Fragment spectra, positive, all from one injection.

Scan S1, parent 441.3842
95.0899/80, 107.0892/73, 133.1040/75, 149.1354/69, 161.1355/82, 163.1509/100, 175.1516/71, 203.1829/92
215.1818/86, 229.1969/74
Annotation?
Unknown. RT = 7.5 min

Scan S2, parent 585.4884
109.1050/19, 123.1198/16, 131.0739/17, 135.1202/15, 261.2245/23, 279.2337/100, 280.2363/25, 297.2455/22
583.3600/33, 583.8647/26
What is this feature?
No annotation. RT = 7.5 min

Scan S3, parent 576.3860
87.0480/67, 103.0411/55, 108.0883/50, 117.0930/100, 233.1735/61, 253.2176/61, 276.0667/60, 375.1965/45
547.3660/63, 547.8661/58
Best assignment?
Low-mass fragments fit 117.0930 C6H13O2+. RT = 7.6 min

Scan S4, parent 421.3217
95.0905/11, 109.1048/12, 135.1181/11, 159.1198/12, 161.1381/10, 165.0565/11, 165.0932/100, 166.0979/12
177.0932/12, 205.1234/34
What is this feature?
Low-mass fragments fit 135.1181 C10H15+. RT = 7.6 min

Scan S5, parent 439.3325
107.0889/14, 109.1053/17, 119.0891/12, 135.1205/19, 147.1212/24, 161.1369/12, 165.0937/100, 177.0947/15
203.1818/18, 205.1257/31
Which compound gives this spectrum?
Not annotated. RT = 7.7 min

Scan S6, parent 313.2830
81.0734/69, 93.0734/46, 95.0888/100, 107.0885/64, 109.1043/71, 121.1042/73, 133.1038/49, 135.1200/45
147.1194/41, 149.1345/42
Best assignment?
Unassigned. RT = 7.7 min

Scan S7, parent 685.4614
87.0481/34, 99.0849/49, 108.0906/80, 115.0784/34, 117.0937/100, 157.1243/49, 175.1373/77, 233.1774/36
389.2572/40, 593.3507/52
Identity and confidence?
Low-mass fragments fit 157.1243 C9H17O2+. RT = 8.2 min

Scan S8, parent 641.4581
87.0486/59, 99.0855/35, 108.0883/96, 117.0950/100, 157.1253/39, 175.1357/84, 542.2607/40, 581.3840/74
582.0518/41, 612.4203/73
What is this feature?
No confident match or formula. RT = 8.3 min

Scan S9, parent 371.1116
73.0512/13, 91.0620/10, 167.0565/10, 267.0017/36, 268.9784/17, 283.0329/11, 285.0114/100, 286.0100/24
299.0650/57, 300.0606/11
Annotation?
Likely siloxane background ion. RT = 8.5 min

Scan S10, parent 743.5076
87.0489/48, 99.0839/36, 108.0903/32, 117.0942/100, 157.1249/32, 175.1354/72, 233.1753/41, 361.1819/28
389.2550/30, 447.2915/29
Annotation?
Unassigned. RT = 8.6 min

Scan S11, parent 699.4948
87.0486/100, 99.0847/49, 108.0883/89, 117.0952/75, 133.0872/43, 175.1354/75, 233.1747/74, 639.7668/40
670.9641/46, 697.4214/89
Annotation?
Unassigned. RT = 8.6 min

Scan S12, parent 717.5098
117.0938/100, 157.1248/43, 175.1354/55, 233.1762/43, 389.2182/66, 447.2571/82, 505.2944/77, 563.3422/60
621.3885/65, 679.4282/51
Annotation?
Low-mass fragments fit 157.1248 C9H17O2+. RT = 8.8 min

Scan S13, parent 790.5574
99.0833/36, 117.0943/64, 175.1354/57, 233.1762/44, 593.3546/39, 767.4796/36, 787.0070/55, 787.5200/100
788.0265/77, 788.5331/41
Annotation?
Tentative composition C38H80NO15+. This spectrum alone may not be enough to confirm it. Much of the strong signal is not assigned to this ion. RT = 8.9 min

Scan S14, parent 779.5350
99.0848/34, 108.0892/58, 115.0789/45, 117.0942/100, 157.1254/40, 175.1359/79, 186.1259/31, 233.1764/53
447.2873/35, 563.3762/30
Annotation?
No annotation. RT = 8.9 min

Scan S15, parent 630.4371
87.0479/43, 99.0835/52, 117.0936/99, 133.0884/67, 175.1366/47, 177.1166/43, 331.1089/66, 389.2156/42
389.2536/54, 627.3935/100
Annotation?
Likely siloxane background ion. A better scan would help confirm this. RT = 9.0 min

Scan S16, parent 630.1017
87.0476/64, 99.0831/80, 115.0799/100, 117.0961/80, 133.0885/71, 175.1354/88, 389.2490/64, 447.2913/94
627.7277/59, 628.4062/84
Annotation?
Likely siloxane background ion. A better scan would help confirm this. RT = 9.0 min

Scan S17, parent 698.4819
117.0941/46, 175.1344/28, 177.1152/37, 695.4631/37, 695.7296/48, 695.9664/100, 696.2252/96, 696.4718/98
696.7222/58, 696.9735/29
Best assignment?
Not annotated. RT = 9.3 min

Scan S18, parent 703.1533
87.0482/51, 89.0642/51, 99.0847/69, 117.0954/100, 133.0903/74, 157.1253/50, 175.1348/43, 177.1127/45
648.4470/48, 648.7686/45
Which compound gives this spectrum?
Likely siloxane background ion. A better scan would help confirm this. RT = 9.5 min

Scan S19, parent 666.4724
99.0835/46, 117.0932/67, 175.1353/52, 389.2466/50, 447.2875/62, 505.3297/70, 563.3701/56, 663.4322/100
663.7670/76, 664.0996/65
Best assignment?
Low-mass fragments fit 117.0932 C6H13O2+. RT = 9.6 min

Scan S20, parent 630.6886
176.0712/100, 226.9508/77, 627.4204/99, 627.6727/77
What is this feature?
Likely inorganic or metal-containing ion. A better scan would help confirm this. RT = 11.5 min

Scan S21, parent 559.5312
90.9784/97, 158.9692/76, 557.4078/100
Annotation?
Likely inorganic or metal-containing ion. A better scan would help confirm this. RT = 11.6 min

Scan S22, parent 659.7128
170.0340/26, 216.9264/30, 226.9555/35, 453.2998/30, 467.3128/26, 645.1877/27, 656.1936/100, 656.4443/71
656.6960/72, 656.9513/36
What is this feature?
Likely inorganic or metal-containing ion. A better scan would help confirm this. RT = 12.1 min

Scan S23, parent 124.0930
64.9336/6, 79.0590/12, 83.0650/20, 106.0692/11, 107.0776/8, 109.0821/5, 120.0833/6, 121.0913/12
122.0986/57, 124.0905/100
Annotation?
Unknown. RT = 12.1 min

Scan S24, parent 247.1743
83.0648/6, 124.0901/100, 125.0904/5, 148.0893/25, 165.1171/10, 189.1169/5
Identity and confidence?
The ion at 124.0901 would be the monomer if this is a proton-bound dimer. Tentative formulas, best first: C13H27O2S+ (score 0.25, explains 40%). RT = 12.2 min

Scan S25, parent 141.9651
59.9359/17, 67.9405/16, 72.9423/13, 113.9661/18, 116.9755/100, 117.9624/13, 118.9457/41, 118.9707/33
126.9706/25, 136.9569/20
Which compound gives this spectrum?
Likely inorganic or metal-containing ion. A better scan would help confirm this. RT = 12.4 min

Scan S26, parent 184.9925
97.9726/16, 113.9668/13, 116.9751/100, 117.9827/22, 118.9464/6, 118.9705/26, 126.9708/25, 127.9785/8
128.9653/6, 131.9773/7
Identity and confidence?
Likely inorganic or metal-containing ion. RT = 12.4 min

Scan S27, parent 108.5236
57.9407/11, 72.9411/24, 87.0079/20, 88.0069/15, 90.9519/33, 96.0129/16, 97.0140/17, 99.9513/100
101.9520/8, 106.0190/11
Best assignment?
Likely inorganic or metal-containing ion. RT = 12.4 min

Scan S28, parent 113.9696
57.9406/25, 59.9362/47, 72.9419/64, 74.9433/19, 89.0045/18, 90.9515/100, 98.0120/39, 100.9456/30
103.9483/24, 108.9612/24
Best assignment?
Likely inorganic or metal-containing ion. RT = 12.4 min

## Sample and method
Organism or sample type: Mus musculus
Instrument: impact
This injection: extract: 50% methanol; health: Chagas disease (infected); material: feces; treatment: Trypanosoma cruzi infection (CL+Luc); time: day 10 post-infection; latitude and longitude as deposited: 32.84 N, 117.26 W; infection phase: post; method: LC-MS C18 positive ESI, maXis Impact
MassIVE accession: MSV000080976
